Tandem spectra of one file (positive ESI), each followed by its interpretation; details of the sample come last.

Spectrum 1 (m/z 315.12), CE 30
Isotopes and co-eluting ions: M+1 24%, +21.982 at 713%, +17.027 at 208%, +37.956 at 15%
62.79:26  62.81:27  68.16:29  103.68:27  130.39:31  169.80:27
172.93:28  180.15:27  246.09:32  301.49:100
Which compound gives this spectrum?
The ion is C18H19O5+. Another ion of the same compound would help confirm this. Observed at 1.5 min.

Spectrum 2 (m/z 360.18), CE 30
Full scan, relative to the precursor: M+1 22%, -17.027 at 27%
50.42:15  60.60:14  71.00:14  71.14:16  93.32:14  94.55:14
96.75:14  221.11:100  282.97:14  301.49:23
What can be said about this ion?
Best ion formula, uncertain: C20H26NO5+. A better scan would help confirm this. Observed at 1.5 min.

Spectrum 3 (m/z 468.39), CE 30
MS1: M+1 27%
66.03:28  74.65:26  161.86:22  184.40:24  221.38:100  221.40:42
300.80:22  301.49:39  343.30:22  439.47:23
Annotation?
The ion is C24H54NO7+. A better scan would help confirm this. Observed at 1.6 min.

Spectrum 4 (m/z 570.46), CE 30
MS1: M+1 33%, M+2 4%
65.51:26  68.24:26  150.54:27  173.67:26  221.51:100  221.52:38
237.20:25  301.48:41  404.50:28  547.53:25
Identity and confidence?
The ion is C29H64NO9+. A better scan would help confirm this. Observed at 1.6 min.

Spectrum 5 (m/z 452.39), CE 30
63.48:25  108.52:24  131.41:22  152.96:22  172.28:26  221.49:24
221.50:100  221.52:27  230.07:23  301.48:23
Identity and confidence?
The ion is C24H54NO6+. A better scan would help confirm this. The spectrum may be mixed. Observed at 1.6 min.

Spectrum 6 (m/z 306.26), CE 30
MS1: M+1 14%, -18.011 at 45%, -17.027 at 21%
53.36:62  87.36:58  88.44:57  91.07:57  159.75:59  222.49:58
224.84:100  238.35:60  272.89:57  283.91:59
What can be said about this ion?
Best ion formula, uncertain: C16H36NO4+. Another ion of the same compound would help confirm this. Observed at 1.6 min.

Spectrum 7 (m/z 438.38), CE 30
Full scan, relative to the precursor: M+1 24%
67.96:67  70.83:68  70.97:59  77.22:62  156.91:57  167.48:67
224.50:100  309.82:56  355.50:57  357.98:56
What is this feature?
The ion is C23H52NO6+. A better scan would help confirm this. Observed at 1.6 min.

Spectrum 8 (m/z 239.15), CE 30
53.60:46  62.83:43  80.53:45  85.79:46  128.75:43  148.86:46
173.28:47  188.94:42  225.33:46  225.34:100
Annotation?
The ion is C10H23O6+. A better scan would help confirm this. The spectrum may be mixed. Observed at 1.6 min.

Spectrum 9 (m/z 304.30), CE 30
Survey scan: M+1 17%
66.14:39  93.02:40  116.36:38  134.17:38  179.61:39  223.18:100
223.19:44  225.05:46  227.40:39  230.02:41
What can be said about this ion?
The ion is C21H38N+. A better scan would help confirm this. Observed at 1.6 min.

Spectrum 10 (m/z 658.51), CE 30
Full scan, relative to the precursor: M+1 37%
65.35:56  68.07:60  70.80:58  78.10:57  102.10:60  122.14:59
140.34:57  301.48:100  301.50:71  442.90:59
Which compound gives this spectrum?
The ion is C33H72NO11+. A better scan would help confirm this. Observed at 1.6 min.

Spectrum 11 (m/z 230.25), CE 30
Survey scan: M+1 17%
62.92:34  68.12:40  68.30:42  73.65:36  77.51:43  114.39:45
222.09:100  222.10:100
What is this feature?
Best ion formula, uncertain: C14H32NO+. A better scan would help confirm this. Observed at 1.7 min.

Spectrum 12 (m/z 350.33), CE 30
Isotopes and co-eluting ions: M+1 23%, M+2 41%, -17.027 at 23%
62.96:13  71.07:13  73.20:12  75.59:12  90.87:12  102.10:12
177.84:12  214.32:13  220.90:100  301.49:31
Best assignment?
Best ion formula, uncertain: C19H44NO4+. A better scan would help confirm this. Observed at 1.7 min.

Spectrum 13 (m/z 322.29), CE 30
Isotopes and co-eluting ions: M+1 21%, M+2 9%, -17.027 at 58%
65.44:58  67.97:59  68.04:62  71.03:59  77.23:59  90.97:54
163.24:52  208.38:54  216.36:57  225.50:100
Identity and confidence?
Likely siloxane background ion. A better scan would help confirm this. Estimated probability 0.93. Observed at 1.7 min.

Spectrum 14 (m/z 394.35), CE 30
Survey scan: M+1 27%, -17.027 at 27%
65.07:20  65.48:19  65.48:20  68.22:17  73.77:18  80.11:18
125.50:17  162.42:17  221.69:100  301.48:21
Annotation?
The ion is C21H48NO5+. A better scan would help confirm this. Observed at 1.7 min.

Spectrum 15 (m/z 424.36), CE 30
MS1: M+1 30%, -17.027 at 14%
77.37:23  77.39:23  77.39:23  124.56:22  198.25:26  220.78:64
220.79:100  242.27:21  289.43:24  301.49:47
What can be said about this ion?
The ion is C22H50NO6+. A better scan would help confirm this. Observed at 1.7 min.

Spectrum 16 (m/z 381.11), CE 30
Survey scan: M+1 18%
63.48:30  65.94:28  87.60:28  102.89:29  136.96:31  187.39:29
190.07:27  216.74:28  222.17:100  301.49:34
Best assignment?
The ion is C20H22KO5+. Another ion of the same compound would help confirm this. Observed at 1.7 min.

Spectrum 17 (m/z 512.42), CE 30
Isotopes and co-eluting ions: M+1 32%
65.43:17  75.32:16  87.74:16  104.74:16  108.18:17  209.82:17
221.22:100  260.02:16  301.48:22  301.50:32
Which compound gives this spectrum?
The ion is C26H58NO8+. A better scan would help confirm this. Observed at 1.7 min.

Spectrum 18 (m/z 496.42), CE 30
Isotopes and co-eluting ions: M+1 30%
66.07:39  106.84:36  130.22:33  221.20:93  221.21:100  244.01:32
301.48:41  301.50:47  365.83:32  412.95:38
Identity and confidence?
The ion is C26H58NO7+. A better scan would help confirm this. Observed at 1.7 min.

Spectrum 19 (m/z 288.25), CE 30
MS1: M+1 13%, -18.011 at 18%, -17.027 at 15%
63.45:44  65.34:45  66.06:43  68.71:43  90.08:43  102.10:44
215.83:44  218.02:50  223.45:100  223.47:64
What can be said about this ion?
The ion is C16H34NO3+. A better scan would help confirm this. Observed at 1.8 min.

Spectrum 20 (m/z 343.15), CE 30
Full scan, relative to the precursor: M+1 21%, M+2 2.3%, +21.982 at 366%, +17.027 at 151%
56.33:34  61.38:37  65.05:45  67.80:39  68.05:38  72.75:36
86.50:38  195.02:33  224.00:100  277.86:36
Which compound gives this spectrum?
Best ion formula, uncertain: C20H23O5+. Another ion of the same compound would help confirm this. Observed at 1.8 min.

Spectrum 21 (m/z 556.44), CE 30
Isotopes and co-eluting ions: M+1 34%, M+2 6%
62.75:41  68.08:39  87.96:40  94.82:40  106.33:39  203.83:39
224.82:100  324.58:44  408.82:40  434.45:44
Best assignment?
The ion is C28H62NO9+. A better scan would help confirm this. Observed at 1.8 min.

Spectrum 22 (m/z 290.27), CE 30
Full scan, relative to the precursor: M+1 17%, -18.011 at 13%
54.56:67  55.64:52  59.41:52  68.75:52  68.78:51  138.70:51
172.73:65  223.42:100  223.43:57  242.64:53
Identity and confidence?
The ion is C16H36NO3+. A better scan would help confirm this. Observed at 1.8 min.

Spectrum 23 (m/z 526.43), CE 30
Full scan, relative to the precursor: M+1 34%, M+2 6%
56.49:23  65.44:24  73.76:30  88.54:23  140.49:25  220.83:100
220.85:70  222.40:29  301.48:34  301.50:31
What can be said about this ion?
The ion is C27H60NO8+. A better scan would help confirm this. Observed at 1.8 min.

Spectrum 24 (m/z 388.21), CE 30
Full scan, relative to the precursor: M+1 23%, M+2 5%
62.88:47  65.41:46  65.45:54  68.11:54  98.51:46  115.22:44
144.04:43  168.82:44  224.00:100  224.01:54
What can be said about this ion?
Best ion formula, uncertain: C22H30NO5+. A better scan would help confirm this. Observed at 1.9 min.

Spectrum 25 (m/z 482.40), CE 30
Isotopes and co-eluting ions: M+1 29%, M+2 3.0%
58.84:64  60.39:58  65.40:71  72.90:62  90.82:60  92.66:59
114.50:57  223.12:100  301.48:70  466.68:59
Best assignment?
The ion is C25H56NO7+. A better scan would help confirm this. Observed at 1.9 min.

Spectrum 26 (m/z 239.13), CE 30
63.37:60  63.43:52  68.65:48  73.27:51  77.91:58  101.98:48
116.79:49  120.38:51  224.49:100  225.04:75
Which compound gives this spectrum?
The ion is C13H19O4+. A better scan would help confirm this. The spectrum may be mixed. Observed at 1.9 min.

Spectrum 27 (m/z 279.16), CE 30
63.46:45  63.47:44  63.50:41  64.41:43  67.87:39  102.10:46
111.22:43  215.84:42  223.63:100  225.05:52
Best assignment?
The ion is C16H23O4+. A better scan would help confirm this. The spectrum may be mixed. Observed at 1.9 min.

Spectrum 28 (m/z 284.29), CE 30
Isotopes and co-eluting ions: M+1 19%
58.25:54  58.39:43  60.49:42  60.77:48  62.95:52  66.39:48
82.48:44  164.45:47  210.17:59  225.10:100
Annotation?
Best ion formula, uncertain: C18H38NO+. May be an in-source fragment. Observed at 1.9 min.

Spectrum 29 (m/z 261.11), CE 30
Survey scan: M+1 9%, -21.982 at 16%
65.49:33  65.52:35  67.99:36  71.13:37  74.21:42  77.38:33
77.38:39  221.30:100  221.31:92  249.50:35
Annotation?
The ion is C13H18NaO4+. Another ion of the same compound would help confirm this. Observed at 1.9 min.

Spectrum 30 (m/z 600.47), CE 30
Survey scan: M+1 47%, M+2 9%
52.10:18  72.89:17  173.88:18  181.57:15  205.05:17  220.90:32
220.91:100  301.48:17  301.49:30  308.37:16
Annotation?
The ion is C30H66NO10+. A better scan would help confirm this. Observed at 2.0 min.

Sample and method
MS platform: Thermo Q Exactive HF-X Orbitrap
Method: reversed phase C30, polarity switching
Run type: pooled QC
Run details: chromatography: Reversed phase; Thermo Accucore C30 (150 x 2.1 mm, 2.6 µm); material: Blood (plasma); sample source: Plasma VLDL Fraction; sec fraction: QC Pool
Dataset: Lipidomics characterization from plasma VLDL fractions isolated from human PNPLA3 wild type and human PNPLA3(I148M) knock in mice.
